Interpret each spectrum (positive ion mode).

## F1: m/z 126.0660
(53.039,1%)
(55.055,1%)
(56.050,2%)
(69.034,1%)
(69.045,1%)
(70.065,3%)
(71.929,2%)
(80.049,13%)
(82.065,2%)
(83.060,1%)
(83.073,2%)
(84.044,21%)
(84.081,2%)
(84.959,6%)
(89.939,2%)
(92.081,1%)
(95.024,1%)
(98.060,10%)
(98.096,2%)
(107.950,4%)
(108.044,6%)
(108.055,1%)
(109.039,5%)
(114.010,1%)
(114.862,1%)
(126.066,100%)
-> Ion C5H8N3O+, likely [M+H]+ of C5H7N3O; structure open. RT = 2.2 min

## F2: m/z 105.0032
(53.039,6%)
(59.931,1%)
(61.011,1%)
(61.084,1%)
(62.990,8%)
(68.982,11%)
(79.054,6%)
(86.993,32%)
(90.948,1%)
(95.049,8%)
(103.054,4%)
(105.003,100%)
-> Precursor loses H2O to 86.993, 2 H2O to 68.982. Formula: undetermined. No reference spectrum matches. RT = 2.2 min

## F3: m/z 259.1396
(70.065,15%) (C4H8N+ (C6H11N3O4 lost))
(84.044,32%) (C4H6NO+ (C6H13N3O3 lost))
(102.055,3%)
(114.066,5%) (C4H8N3O+ (C6H11NO3 lost))
(116.070,21%) (C5H10NO2+ (C5H9N3O2 lost))
(130.050,14%) (C5H8NO3+ (C5H11N3O lost))
(144.077,100%) (C5H10N3O2+ (C5H9NO2 lost))
(148.060,11%) (C5H10NO4+ (C5H9N3 lost))
(195.077,4%) (C9H11N2O3+ (CH8N2O lost))
(199.108,3%)
(213.087,2%)
(214.119,3%)
(229.129,2%)
(241.082,11%)
(259.141,87%) (C10H19N4O4+ (precursor))
-> Ion C10H19N4O4+, likely [M+H]+ of C10H18N4O4; structure open. Likely class: Carboxylic acids and derivatives. RT = 2.2 min

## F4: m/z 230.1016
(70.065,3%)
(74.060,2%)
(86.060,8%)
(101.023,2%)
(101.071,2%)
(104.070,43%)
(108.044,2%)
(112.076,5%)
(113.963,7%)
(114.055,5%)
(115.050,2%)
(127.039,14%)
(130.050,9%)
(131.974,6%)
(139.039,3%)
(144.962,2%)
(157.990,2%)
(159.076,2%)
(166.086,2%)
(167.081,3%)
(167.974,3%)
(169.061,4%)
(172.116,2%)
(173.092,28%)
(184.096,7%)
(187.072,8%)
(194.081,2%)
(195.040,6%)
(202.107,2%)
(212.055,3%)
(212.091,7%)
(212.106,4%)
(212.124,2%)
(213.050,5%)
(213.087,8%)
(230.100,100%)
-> Precursor loses H2O to 212.091, CH2O2 to 184.096. Low-mass fragments fit 173.092 C7H13N2O3+, 169.061 C7H9N2O3+, 167.081 C8H11N2O2+, 139.039 C7H7O3+, 130.050 C5H8NO3+, 127.039 C6H7O3+, 114.055 C5H8NO2+, 112.076 C6H10NO+, 104.070 C4H10NO2+, 101.071 C4H9N2O+, 101.023 C4H5O3+, 86.060 C4H8NO+, 70.065 C4H8N+. Formula: undetermined. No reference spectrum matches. RT = 2.2 min

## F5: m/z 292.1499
(60.045,3%)
(70.065,16%) (C4H8N+)
(81.029,2%)
(81.033,3%)
(99.044,6%) (C5H7O2+ (C6H15N3O4 lost))
(112.087,7%) (C5H10N3+ (C6H12O6 lost))
(113.071,7%) (C5H9N2O+ (C6H13NO5 lost))
(115.086,4%)
(116.070,5%) (C5H10NO2+ (C6H12N2O4 lost))
(117.054,10%) (C5H9O3+ (C6H13N3O3 lost))
(130.086,2%)
(131.081,3%)
(134.081,7%) (C5H12NO3+ (C6H10N2O3 lost))
(159.076,100%) (C6H11N2O3+ (C5H11NO3 lost))
(175.071,3%)
(176.103,52%) (C6H14N3O3+ (C5H8O3 lost))
(189.086,4%)
(203.066,3%)
(228.099,3%)
(256.118,5%)
(257.112,3%)
(274.090,2%)
(274.100,4%)
(274.127,20%)
-> Ion formula probably C11H22N3O6+. This ion alone may not settle the call. RT = 2.2 min

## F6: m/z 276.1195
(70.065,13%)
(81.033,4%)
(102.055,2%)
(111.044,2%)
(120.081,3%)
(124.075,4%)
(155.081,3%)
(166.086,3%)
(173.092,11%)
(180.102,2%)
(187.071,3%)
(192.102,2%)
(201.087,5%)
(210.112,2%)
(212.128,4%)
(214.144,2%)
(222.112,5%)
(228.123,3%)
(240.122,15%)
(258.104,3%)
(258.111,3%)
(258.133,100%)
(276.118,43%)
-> Composition C10H18N3O6+; not identified further. This scan alone may not settle the call. RT = 2.3 min

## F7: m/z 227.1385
(76.053,1%)
(98.060,1%) (C5H8NO+ (C6H11NO2 lost))
(111.055,1%) (C5H7N2O+ (C6H12O2 lost))
(137.107,13%) (C8H13N2+ (C3H6O3 lost))
(138.066,2%)
(139.050,1%) (C6H7N2O2+ (C5H12O lost))
(142.965,2%)
(166.062,1%) (C9H10O3+•)
(167.045,2%)
(181.097,2%) (C9H13N2O2+ (C2H6O lost))
(185.030,1%)
(209.067,2%)
(209.091,2%)
(209.127,1%)
(227.138,100%) (C11H19N2O3+ (precursor))
-> Ion formula probably C11H19N2O3+. RT = 2.3 min

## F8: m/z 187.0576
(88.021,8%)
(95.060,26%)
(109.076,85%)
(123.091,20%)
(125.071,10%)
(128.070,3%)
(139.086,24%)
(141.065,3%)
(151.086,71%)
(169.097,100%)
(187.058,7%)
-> Low-mass fragments fit 95.060 C5H7N2+. Formula: undetermined. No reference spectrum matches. RT = 2.3 min

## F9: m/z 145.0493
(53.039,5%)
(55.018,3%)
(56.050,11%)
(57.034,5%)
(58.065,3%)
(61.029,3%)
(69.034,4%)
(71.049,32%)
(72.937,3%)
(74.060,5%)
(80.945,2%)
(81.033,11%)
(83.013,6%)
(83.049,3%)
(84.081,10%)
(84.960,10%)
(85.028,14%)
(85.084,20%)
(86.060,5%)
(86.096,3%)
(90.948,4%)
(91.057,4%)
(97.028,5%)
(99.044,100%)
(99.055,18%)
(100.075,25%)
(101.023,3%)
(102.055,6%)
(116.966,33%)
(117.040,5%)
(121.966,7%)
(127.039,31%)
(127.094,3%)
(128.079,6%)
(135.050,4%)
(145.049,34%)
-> Precursor loses H2O to 127.039, CH2O2 to 99.044, C2H4O2 to 85.028, C2H2O3 to 71.049. Low-mass fragments fit 127.039 C6H7O3+, 99.055 C4H7N2O+, 99.044 C5H7O2+, 85.028 C4H5O2+, 83.013 C4H3O2+, 81.033 C5H5O+, 71.049 C4H7O+. Formula: undetermined. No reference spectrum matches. RT = 2.3 min

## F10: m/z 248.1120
(70.065,5%) (C4H8N+ (C6H10O6 lost))
(72.924,3%)
(74.060,4%) (C3H8NO+ (C7H10O5 lost))
(81.033,4%) (C5H5O+ (C5H13NO5 lost))
(86.060,9%) (C4H8NO+ (C6H10O5 lost))
(98.060,5%) (C5H8NO+ (C5H10O5 lost))
(99.044,4%) (C5H7O2+ (C5H11NO4 lost))
(101.060,4%) (C5H9O2+ (C5H9NO4 lost))
(105.881,3%)
(111.044,4%) (C6H7O2+ (C4H11NO4 lost))
(113.071,7%)
(116.070,6%) (C5H10NO2+ (C5H8O4 lost))
(120.065,3%) (C4H10NO3+ (C6H8O3 lost))
(122.059,4%) (C7H8NO+ (C3H10O5 lost))
(131.081,22%)
(132.113,4%)
(133.032,11%)
(140.070,4%) (C7H10NO2+ (C3H8O4 lost))
(144.065,10%) (C6H10NO3+ (C4H8O3 lost))
(150.055,5%) (C8H8NO2+ (C2H10O4 lost))
(159.076,20%)
(168.065,56%) (C8H10NO3+ (C2H8O3 lost))
(170.080,4%) (C8H12NO3+ (C2H6O3 lost))
(184.097,10%) (C9H14NO3+ (CH2O2 + H2O lost))
(186.074,6%)
(186.088,5%)
(188.091,9%) (C8H14NO4+ (C2H4O2 lost))
(202.107,32%) (C9H16NO4+ (CH2O2 lost))
(212.091,33%) (C10H14NO4+ (2 H2O lost))
(212.139,6%)
(230.101,74%) (C10H16NO5+ (H2O lost))
(230.139,10%)
(248.112,100%) (C10H18NO6+ (precursor))
-> Ion C10H18NO6+, likely [M+H]+ of C10H17NO6; structure open. RT = 2.3 min

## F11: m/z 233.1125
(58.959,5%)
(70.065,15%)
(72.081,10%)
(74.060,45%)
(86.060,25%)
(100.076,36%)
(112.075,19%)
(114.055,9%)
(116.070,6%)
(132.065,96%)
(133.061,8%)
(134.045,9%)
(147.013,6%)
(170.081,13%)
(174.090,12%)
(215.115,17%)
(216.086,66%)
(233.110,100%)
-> Precursor loses NH3 to 216.086. Low-mass fragments fit 170.081 C8H12NO3+, 132.065 C5H10NO3+, 116.070 C5H10NO2+, 114.055 C5H8NO2+, 112.075 C6H10NO+, 100.076 C5H10NO+, 86.060 C4H8NO+, 74.060 C3H8NO+, 72.081 C4H10N+, 70.065 C4H8N+. Formula: undetermined. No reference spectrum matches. RT = 2.3 min

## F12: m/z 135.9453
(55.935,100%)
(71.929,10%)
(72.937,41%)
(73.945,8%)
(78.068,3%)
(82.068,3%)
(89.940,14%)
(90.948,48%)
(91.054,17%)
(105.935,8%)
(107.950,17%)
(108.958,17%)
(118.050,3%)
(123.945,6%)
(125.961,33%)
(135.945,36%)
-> Reads as inorganic or metal-containing ion. RT = 2.3 min

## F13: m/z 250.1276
(70.065,12%) (C4H8N+ (C6H12O6 lost))
(79.907,3%)
(98.060,4%) (C5H8NO+ (C5H12O5 lost))
(116.070,4%) (C5H10NO2+ (C5H10O4 lost))
(144.066,11%) (C6H10NO3+ (C4H10O3 lost))
(204.123,12%) (C9H18NO4+ (CH2O2 lost))
(214.107,6%) (C10H16NO4+ (2 H2O lost))
(228.817,3%)
(232.083,5%)
(232.118,42%) (C10H18NO5+ (H2O lost))
(250.129,100%) (C10H20NO6+ (precursor))
-> Tentatively O=C(O)C1CCCN1CC(O)C(O)C(O)CO (C10H19NO6, [M+H]+). Likely class: Carboxylic acids and derivatives. RT = 2.4 min.
Candidates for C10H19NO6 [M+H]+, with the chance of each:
O=C(O)C1CCCN1CC(O)C(O)C(O)CO: 0.65
O=C(O)CCCC(C(=O)O)N(CCO)CCO (in silico): 0.04
CC(CO)(CO)NC(CCCC(=O)O)C(=O)O (in silico): 0.03
none of these: 0.28

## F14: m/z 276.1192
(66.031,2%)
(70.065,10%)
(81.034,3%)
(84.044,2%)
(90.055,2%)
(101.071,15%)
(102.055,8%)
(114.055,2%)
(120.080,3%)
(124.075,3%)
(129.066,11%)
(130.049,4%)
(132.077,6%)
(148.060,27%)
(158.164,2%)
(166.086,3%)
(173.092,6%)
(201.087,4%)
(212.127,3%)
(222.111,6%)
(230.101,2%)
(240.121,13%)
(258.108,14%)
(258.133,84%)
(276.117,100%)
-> Composition C10H18N3O6+; not identified further. This scan alone may not settle the call. RT = 2.4 min

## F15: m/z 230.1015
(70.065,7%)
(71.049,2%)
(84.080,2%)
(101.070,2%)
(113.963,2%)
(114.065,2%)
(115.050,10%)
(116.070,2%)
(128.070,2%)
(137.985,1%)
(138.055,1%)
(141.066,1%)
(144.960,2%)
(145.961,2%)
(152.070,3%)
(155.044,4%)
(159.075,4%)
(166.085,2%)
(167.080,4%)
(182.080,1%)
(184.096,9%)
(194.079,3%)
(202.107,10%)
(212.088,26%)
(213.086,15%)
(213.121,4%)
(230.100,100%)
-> Precursor loses CO to 202.107, CH2O2 to 184.096. Low-mass fragments fit 114.065 C4H8N3O+, 101.070 C4H9N2O+, 84.080 C5H10N+, 71.049 C4H7O+, 70.065 C4H8N+. Formula: undetermined. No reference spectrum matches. RT = 2.4 min

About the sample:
Organism or sample type: Homo sapiens
Preparation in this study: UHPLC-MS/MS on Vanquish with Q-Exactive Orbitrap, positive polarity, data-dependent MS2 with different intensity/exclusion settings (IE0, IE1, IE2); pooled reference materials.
Extract: wet
Material: stool
Treatment: vegan diet
Method: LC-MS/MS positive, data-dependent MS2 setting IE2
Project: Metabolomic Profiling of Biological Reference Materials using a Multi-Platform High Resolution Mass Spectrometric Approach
Keywords: Metabolomics, Biofluid
